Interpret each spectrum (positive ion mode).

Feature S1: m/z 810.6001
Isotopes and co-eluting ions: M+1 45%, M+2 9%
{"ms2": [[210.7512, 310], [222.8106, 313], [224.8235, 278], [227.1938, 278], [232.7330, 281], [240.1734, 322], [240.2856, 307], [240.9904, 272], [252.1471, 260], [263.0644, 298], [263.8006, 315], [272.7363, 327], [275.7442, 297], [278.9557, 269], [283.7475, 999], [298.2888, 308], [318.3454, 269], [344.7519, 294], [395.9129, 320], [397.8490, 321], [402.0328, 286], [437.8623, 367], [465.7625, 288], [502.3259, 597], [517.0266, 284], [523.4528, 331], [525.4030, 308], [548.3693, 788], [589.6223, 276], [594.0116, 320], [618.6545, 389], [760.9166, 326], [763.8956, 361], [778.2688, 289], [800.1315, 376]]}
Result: Tentative composition C46H85NO8P+. Much of the strong signal is not assigned to this ion. RT = 7.4 min CE 35.

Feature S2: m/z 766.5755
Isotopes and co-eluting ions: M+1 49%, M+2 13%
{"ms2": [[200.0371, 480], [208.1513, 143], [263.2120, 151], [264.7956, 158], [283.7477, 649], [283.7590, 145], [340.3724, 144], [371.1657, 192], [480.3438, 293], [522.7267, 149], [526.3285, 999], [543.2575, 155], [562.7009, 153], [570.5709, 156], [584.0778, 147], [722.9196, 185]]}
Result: Tentative composition C44H81NO7P+. RT = 7.4 min CE 35.

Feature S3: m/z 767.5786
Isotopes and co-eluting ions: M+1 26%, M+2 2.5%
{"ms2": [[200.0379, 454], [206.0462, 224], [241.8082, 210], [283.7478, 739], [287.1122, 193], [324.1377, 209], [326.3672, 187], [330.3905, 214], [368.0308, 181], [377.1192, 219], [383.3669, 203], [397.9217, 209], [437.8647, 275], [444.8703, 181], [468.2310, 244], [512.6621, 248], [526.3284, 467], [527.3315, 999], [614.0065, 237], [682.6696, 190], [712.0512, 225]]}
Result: Tentative composition C44H81NO7P+. The selected precursor is its M+1 isotope peak. RT = 7.5 min CE 35.

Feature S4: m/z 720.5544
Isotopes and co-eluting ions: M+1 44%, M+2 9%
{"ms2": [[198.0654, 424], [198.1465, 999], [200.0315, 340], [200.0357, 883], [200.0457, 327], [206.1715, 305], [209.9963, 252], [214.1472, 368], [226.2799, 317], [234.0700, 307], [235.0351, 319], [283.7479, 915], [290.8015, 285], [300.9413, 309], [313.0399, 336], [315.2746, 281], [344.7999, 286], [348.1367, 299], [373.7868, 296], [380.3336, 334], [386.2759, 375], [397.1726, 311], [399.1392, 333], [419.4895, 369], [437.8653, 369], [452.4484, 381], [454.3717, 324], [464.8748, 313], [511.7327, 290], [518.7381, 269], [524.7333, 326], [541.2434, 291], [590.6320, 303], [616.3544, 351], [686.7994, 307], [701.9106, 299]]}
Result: Ion formula C39H79NO8P+; adduct and structure open. A better scan would help confirm this. Much of the strong signal is not assigned to this ion. RT = 7.5 min CE 35.

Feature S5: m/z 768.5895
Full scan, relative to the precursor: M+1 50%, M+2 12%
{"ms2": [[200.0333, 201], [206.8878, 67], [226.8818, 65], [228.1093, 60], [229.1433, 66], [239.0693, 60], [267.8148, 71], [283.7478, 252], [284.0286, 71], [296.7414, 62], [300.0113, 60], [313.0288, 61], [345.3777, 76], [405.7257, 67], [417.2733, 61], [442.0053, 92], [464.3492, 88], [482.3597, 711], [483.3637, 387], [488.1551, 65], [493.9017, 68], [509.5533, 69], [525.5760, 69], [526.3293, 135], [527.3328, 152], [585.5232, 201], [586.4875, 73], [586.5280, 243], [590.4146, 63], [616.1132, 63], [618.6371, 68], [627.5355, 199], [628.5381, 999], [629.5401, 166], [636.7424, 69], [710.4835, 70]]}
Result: Ion formula C44H83NO7P+; adduct and structure open. A better scan would help confirm this. RT = 7.8 min CE 35.

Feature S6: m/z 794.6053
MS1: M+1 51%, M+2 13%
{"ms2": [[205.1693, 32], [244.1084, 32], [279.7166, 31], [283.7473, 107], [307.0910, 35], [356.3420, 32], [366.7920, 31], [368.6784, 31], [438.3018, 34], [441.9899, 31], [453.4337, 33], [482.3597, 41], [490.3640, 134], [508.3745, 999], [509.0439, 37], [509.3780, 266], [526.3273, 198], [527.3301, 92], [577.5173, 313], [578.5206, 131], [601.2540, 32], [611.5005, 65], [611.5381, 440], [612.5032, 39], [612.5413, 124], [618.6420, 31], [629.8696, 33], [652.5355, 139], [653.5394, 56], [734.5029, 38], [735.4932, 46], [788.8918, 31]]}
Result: A weak lead: PC O-38:5, C46H84NO7P, [M+H]+. Estimated probability 0.58. RT = 7.9 min CE 35.
Peak formulas, by exact mass: 482.3597: C24H53NO6P+; 490.3640: C26H53NO5P+; 508.3745: C26H55NO6P+; 526.3273: C28H49NO6P+; 577.5173: C37H69O4+; 611.5381: C41H71O3+ loss of C5H14NO4P

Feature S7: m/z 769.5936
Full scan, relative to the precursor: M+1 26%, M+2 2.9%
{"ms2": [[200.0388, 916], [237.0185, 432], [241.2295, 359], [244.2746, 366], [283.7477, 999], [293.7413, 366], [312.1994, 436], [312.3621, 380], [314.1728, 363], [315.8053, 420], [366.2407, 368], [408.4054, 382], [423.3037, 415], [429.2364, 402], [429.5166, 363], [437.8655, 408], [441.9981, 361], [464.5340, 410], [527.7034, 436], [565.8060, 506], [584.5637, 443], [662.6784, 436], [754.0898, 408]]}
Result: Tentative composition C44H83NO7P+. The selected precursor is its M+1 isotope peak. RT = 7.9 min CE 35.

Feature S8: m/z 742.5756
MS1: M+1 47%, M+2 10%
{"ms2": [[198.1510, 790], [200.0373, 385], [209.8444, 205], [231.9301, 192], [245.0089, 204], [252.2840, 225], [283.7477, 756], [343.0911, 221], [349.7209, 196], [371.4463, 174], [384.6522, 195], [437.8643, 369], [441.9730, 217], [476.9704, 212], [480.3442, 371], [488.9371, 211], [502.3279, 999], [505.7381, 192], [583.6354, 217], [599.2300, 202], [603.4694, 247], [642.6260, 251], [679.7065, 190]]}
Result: A weak lead: PC O-34:3, C42H80NO7P, [M+H]+. Much of the strong signal is not assigned to this ion. RT = 7.9 min CE 35.

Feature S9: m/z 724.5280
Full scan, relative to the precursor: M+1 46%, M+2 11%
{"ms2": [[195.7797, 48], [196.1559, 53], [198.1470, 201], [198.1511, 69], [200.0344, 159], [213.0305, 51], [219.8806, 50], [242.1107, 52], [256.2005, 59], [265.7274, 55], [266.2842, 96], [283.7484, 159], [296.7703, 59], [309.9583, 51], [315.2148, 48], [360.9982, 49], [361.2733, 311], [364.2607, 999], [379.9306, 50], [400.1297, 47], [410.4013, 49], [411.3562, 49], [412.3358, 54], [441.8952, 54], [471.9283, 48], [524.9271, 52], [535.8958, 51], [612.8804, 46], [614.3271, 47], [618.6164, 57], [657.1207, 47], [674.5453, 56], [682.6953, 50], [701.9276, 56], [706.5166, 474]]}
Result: Tentative composition C41H75NO7P+. Class: Glycerophospholipids. Estimated probability 0.88. RT = 8.1 min CE 35.
Peak formulas, by exact mass: 200.0344: C11H6NO3+; 213.0305: C9H10O4P+; 266.2842: C18H36N+; 361.2733: C23H37O3+; 364.2607: C18H39NO4P+; 706.5166: C41H73NO6P+ loss of H2O

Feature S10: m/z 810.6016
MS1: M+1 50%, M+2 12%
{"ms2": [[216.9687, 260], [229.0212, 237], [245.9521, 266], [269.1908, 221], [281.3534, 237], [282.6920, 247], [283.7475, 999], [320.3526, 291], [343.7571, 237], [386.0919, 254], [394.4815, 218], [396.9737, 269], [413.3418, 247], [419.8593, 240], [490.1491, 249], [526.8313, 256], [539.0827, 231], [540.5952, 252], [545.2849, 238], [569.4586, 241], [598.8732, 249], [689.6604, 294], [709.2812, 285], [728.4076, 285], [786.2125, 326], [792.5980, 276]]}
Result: Tentative composition C46H85NO8P+. Much of the strong signal is not assigned to this ion. RT = 8.1 min CE 35.

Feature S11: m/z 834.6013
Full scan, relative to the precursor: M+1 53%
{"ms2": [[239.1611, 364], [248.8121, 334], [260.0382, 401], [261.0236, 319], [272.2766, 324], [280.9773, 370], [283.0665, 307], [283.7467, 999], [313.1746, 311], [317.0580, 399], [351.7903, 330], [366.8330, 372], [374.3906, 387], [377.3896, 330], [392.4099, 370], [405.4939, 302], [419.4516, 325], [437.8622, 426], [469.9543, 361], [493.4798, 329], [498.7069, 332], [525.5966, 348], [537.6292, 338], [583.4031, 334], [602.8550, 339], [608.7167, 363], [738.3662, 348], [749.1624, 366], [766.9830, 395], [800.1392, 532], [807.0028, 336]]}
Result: Ion formula C48H85NO8P+; adduct and structure open. A better scan would help confirm this. Much of the strong signal is not assigned to this ion. RT = 8.1 min CE 35.

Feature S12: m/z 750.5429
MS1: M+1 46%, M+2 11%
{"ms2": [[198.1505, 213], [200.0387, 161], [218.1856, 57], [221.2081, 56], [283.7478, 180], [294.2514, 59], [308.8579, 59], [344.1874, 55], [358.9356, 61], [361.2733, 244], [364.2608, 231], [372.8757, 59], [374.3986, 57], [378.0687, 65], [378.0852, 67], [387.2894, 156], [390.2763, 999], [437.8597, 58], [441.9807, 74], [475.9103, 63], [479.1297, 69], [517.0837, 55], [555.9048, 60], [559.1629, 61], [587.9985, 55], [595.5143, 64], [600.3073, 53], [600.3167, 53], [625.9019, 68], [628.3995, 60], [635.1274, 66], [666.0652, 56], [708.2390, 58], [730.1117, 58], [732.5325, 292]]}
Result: Tentative composition C43H77NO7P+. Class: Glycerophospholipids. Estimated probability 0.85. RT = 8.2 min CE 35.
Peak formulas, by exact mass: 361.2733: C23H37O3+; 364.2608: C18H39NO4P+; 387.2894: C25H39O3+; 390.2763: C20H41NO4P+; 732.5325: C43H75NO6P+ loss of H2O

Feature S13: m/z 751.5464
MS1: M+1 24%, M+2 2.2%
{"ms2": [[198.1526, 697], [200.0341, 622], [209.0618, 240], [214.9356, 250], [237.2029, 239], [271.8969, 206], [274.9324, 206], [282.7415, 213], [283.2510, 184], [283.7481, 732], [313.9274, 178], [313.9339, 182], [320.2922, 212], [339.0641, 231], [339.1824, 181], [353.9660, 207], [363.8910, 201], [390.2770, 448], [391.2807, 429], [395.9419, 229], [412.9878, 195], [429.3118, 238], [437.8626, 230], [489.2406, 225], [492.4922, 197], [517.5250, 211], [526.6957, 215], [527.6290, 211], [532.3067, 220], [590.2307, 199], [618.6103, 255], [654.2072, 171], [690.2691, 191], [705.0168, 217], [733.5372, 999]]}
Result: Tentative composition C43H77NO7P+. The selected precursor is its M+1 isotope peak. RT = 8.3 min CE 35.

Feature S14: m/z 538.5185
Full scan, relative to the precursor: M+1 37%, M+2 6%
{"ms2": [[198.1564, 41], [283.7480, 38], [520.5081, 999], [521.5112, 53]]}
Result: A weak lead: Cer 34:1;O2, C34H67NO3, [M+H]+. Estimated probability 0.53. RT = 8.5 min CE 35.
Peak formulas, by exact mass: 520.5081: C34H66NO2+ loss of H2O

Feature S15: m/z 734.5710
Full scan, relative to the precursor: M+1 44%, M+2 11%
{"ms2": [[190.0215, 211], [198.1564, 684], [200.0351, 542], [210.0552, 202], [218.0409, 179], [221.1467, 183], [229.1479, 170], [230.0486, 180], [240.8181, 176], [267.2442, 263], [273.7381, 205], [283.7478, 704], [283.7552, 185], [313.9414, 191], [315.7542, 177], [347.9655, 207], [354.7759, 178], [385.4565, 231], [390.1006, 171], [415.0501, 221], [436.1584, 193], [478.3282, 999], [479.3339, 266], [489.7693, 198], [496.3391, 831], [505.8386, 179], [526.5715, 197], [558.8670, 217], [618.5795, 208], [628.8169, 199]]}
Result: Tentative composition C40H81NO8P+. Much of the strong signal is not assigned to this ion. RT = 8.6 min CE 35.

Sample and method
Mass spectrometer: Thermo LTQ XL
Method: reversed phase C18 UPLC, LTQ XL
Run type: pooled QC
This injection: chromatography: Reversed phase; ACQUITY UPLC BEH C18 (50 x 2.1mm,1.7um); material: Lung
Study: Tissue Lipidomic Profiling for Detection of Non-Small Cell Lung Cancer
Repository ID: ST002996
